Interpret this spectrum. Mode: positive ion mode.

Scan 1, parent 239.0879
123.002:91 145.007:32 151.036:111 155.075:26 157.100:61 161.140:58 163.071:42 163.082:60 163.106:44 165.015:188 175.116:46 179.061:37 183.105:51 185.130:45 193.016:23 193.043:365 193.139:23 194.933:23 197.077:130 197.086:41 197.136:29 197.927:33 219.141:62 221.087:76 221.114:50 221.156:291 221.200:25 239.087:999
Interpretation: Losses from the precursor: C2H2O to 197.077. Fragments with one fitting formula: 163.106 C6H15N2O3+. Elutes at 1014 s.

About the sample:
Acquired on: TripleTOF 5600
Study design: Aspergillus sydowii was grown at optimal (1 M) and saturated (5.13 M) NaCl to study the metabolome under hypersaline stress. Culture supernatants were compared with their matching salt media controls without the fungus.
Method: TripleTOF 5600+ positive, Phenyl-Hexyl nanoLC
Treatment: 5.13 M NaCl
Material: culture medium
Run type: medium control
Project: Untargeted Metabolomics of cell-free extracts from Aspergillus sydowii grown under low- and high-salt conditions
